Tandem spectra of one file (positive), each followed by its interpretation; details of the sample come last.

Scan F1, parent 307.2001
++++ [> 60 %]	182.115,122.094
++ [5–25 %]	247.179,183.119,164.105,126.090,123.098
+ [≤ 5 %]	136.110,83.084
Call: Tentative composition C17H27N2O3+. Confidence 0.51. Elutes at 259 s.

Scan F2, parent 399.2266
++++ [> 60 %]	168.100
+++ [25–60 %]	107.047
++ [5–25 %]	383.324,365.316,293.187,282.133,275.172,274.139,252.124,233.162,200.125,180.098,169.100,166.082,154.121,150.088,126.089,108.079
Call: C23H31N2O4+; most likely C23H30N2O4 as [M+H]+. No structure assigned. Confidence 0.82. Elutes at 273 s.

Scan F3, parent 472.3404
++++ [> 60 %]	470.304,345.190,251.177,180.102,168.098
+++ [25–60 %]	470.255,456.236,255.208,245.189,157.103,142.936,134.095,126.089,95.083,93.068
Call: Tentative composition C29H46NO4+. This ion alone may not settle the call. Elutes at 298 s.

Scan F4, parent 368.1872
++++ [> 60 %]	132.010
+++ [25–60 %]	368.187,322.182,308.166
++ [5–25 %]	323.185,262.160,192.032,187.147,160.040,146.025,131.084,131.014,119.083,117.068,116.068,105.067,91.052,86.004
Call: C19H30NO4S+; most likely C19H29NO4S as [M+H]+. No structure assigned. Confidence 0.90. Elutes at 292 s.

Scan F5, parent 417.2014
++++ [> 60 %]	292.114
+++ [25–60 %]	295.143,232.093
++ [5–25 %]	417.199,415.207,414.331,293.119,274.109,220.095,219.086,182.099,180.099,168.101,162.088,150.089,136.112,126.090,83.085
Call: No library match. No formula scored well. Small ions: 136.112 C9H14N+, 83.085 C6H11+. Elutes at 256 s.

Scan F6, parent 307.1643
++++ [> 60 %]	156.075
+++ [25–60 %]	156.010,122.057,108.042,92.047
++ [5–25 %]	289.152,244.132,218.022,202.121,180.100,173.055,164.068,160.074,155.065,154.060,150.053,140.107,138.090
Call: Ion formula C16H23N2O4+; adduct and structure open. A better scan would help confirm this. Elutes at 228 s.

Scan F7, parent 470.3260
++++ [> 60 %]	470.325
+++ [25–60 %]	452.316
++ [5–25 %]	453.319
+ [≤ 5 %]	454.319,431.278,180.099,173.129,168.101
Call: Tentative composition C29H44NO4+. A better scan would help confirm this. Elutes at 303 s.

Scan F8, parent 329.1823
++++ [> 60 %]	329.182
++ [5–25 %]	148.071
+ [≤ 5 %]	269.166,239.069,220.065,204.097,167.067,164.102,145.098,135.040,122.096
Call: Tentative composition C17H26N2NaO3+. Confidence 0.84. Elutes at 259 s.
Candidates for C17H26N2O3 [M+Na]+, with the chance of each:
  11% 8-[[4-(dimethylamino)benzoyl]amino]octanoic acid, CN(C)c1ccc(C(=O)NCCCCCCCC(=O)O)cc1
  89% none of these

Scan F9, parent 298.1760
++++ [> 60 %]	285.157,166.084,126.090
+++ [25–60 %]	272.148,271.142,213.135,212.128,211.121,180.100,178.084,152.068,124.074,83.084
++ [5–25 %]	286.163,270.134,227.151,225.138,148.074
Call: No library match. No formula scored well. Small ions: 83.084 C6H11+. Elutes at 246 s.

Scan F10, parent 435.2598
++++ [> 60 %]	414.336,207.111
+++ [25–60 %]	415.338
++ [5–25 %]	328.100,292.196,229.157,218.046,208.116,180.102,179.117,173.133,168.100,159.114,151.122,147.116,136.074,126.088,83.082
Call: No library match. No formula scored well. Small ions: 151.122 C9H15N2+, 147.116 C11H15+. Elutes at 271 s.

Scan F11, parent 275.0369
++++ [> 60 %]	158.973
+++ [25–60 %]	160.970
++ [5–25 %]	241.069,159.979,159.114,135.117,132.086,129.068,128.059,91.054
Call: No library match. No formula scored well. Small ions: 129.068 C10H9+, 91.054 C7H7+. Elutes at 279 s.

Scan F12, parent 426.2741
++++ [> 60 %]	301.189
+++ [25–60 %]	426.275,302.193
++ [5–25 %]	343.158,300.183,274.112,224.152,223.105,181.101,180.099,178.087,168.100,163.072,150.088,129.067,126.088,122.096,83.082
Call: Tentative composition C25H36N3O3+. Confidence 0.69. Elutes at 263 s.

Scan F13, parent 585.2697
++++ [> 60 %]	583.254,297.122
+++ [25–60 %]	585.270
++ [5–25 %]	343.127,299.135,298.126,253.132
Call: Tentative composition C33H37N4O6+. Class: Tetrapyrroles and derivatives. A better scan would help confirm this. Confidence 0.79. Elutes at 311 s.

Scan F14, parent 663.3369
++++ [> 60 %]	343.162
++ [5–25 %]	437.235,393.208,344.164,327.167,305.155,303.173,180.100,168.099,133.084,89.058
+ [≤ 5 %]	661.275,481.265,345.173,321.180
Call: C34H48N4NaO8+; most likely C17H24N2O4 as [2M+Na]+. No structure assigned. This ion alone may not settle the call. Confidence 0.79. Elutes at 236 s.

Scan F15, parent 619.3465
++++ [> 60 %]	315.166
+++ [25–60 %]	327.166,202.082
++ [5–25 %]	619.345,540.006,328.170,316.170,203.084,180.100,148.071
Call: [M+Na]+ of C33H48N4O6, probably Stercobilinogen, CCC1C(=O)NC(Cc2[nH]c(Cc3[nH]c(CC4NC(=O)C(C)C4CC)c(C)c3CCC(=O)O)c(CCC(=O)O)c2C)C1C. Confidence 0.71. Elutes at 320 s.
Candidates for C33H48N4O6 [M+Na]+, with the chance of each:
  71% Stercobilinogen, CCC1C(=O)NC(Cc2[nH]c(Cc3[nH]c(CC4NC(=O)C(C)C4CC)c(C)c3CCC(=O)O)c(CCC(=O)O)c2C)C1C
  29% none of these

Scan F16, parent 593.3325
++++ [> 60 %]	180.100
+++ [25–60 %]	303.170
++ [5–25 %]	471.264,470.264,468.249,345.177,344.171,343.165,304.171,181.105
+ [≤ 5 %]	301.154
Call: Tentatively Urobilinogen, CCC1=C(C)C(Cc2[nH]c(Cc3[nH]c(CC4NC(=O)C(C)=C4CC)c(C)c3CCC(=O)O)c(CCC(=O)O)c2C)NC1=O (C33H44N4O6, [M+H]+). Class: Tetrapyrroles and derivatives. Confidence 0.63. Elutes at 314 s.
Candidates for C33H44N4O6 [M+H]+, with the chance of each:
  63% Urobilinogen, CCC1=C(C)C(Cc2[nH]c(Cc3[nH]c(CC4NC(=O)C(C)=C4CC)c(C)c3CCC(=O)O)c(CCC(=O)O)c2C)NC1=O
  6% CCC1=C(C)C(Cc2[nH]c(Cc3[nH]c(CC4NC(=O)C(CC)=C4C)c(C)c3CCC(=O)O)c(CCC(=O)O)c2C)NC1=O
  31% none of these

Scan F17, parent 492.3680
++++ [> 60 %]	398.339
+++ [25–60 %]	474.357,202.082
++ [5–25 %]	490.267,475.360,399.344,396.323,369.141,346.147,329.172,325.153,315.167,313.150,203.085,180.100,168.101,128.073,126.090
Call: Tentative composition C29H50NO5+. A better scan would help confirm this. Confidence 0.75. Elutes at 241 s.

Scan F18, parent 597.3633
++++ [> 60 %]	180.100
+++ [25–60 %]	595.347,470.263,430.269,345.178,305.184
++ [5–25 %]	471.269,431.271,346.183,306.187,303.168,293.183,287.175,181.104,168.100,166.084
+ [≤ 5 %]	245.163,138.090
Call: [M+H]+ of C33H48N4O6, probably Stercobilinogen, CCC1C(=O)NC(Cc2[nH]c(Cc3[nH]c(CC4NC(=O)C(C)C4CC)c(C)c3CCC(=O)O)c(CCC(=O)O)c2C)C1C. Class: Tetrapyrroles and derivatives. Confidence 0.73. Elutes at 290 s.
Candidates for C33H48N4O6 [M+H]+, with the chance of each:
  73% Stercobilinogen, CCC1C(=O)NC(Cc2[nH]c(Cc3[nH]c(CC4NC(=O)C(C)C4CC)c(C)c3CCC(=O)O)c(CCC(=O)O)c2C)C1C
  27% none of these

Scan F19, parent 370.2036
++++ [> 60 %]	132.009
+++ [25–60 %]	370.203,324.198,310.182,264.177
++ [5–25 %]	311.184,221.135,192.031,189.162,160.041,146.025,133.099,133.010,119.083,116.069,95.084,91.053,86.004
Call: C19H32NO4S+; most likely C19H31NO4S as [M+H]+. No structure assigned. Class: Carboxylic acids and derivatives. Confidence 0.86. Elutes at 310 s.

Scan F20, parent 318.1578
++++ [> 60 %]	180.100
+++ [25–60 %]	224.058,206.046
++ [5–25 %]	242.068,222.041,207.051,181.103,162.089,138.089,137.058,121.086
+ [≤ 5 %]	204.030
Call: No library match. No formula scored well. Elutes at 320 s.

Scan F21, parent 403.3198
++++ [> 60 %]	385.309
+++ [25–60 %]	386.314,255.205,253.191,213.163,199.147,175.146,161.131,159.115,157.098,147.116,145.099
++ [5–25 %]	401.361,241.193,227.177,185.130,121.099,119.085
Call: Ion formula C26H43O3+; adduct and structure open. Class: Steroids and steroid derivatives. Confidence 1.00. Elutes at 305 s.

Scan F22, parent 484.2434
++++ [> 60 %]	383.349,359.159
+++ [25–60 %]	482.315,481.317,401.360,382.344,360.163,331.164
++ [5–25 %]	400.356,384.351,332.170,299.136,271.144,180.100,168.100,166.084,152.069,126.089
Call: Ion formula C26H34N3O6+; adduct and structure open. A better scan would help confirm this. Much of the strong signal is not assigned to this ion. Elutes at 263 s.

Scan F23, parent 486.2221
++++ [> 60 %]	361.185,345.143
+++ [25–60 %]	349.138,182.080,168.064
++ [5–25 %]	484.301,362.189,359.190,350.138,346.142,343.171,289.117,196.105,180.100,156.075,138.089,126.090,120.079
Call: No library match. Tentative formulas, best first: C25H32N3O7+ (score 0.10, explains 90%). Small ions: 168.064 C8H10NO3+, 126.090 C7H12NO+. Elutes at 232 s.

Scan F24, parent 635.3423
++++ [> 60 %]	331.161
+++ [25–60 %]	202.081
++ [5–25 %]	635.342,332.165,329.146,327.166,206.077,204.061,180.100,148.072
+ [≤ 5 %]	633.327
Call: Tentative composition C33H48N4NaO7+. This ion alone may not settle the call. Confidence 0.64. Elutes at 273 s.

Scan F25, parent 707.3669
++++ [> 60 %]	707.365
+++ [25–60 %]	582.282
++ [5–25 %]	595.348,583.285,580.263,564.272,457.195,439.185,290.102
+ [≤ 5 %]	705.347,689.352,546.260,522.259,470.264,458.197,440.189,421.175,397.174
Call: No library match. Tentative formulas, best first: C43H51N2O7+ (score 0.17, explains 97%). Elutes at 292 s.

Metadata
Source: Homo sapiens
Instrument: maXis
Study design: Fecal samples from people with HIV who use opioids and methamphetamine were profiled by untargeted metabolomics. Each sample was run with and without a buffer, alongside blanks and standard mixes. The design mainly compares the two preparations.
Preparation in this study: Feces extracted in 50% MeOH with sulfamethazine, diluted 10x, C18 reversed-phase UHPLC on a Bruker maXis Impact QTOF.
Sample: extract: 50% methanol; treatment: no buffer; method: C18 RP-UHPLC, Bruker maXis Impact; clinical group: HIV infection with opioid and methamphetamine addiction; material: feces
Data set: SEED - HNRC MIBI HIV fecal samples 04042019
Keywords: CMI, SEED, HIV, fecal, Human
Repository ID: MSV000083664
